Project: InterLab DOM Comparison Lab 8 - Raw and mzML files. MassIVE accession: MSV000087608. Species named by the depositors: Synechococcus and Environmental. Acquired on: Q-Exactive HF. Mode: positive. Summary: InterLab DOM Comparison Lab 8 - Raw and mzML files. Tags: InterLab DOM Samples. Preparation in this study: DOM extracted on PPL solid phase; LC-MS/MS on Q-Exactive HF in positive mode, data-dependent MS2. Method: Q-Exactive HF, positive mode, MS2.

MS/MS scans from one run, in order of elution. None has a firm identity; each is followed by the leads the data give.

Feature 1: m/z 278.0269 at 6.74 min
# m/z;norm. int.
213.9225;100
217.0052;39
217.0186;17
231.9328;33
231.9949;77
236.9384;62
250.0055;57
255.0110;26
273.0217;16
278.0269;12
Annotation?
Likely inorganic or metal-containing ion.

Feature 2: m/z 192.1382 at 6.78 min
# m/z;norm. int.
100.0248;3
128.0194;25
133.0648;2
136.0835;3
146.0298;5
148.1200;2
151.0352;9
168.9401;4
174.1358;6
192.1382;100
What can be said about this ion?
Tentative composition C12H18NO+. Another ion of the same compound would help confirm this.

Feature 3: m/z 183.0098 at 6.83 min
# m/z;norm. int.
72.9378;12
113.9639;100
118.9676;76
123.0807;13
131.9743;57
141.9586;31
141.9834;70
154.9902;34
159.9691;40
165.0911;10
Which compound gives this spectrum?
Likely inorganic or metal-containing ion.

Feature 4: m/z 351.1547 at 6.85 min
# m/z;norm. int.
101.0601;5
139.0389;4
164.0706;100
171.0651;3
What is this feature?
Tentative composition C17H23N2O6+.
Fragment ions: m/z 101.0601 C5H9O2+; m/z 139.0389 C7H7O3+; m/z 164.0706 C9H10NO2+

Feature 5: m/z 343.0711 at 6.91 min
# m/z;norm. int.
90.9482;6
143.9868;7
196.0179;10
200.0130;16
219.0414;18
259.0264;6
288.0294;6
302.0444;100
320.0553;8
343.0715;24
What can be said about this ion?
Reads as iron adduct ion (FeC13H21NO6+).

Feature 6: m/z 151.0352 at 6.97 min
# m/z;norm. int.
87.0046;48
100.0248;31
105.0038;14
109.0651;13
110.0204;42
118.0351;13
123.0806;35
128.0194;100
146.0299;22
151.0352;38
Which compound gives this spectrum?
No confident match or formula.

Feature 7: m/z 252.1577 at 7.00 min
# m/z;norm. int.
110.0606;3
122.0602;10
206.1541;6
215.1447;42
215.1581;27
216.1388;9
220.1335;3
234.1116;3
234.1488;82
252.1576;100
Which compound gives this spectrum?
Neutral losses: H2O to 234.1488. By mass alone: 122.0602 C7H8NO+.

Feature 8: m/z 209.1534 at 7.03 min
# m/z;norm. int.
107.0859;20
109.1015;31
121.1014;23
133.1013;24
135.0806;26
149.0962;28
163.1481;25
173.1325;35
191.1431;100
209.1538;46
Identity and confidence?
Ion C13H21O2+, likely [M+H]+ of C13H20O2; structure open.
Fragment ions: m/z 107.0859 C8H11+; m/z 109.1015 C8H13+; m/z 121.1014 C9H13+; m/z 133.1013 C10H13+; m/z 135.0806 C9H11O+; m/z 149.0962 C10H13O+; m/z 163.1481 C12H19+; m/z 173.1325 C13H17+; m/z 191.1431 C13H19O+; m/z 209.1538 C13H21O2+ precursor
Structure candidates for C13H20O2 [M+H]+, most likely first: CC(=O)C=CC12OC1(C)CCCC2(C)C: 17%; CC(=O)C=CC1C(C)=CCC(O)C1(C)C: 3%; none of these: 80%

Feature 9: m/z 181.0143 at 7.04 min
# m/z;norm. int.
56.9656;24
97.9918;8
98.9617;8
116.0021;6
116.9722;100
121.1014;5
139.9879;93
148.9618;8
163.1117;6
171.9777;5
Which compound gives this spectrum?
Likely inorganic or metal-containing ion.

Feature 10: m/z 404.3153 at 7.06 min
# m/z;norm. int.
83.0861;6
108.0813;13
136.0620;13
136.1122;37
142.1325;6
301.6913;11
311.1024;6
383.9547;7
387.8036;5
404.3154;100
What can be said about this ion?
Ion C25H42NO3+, likely [M+H]+ of C25H41NO3; structure open.

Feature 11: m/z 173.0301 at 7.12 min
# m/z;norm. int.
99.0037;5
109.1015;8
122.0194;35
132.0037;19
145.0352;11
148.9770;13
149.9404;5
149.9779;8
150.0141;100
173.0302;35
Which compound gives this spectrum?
Neutral losses: CO to 145.0352.

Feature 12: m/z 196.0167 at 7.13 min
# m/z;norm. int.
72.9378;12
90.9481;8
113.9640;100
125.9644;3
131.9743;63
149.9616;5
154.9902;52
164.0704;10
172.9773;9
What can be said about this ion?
Likely inorganic or metal-containing ion.

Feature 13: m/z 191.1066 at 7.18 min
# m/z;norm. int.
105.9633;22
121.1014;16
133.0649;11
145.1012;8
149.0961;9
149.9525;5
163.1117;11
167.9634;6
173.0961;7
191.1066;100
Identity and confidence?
Composition C12H15O2+; not identified further.
Fragment ions: m/z 121.1014 C9H13+; m/z 133.0649 C9H9O+; m/z 145.1012 C11H13+; m/z 149.0961 C10H13O+; m/z 163.1117 C11H15O+; m/z 173.0961 C12H13O+; m/z 191.1066 C12H15O2+ precursor

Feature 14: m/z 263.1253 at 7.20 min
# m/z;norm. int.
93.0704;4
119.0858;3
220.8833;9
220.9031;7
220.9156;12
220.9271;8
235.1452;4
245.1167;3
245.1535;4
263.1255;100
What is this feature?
Composition C13H20NaO4+; not identified further. Another ion of the same compound would help confirm this.

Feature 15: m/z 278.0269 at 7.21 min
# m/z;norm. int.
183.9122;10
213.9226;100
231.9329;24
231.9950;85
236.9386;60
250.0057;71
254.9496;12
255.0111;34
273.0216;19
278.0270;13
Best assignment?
Likely inorganic or metal-containing ion.
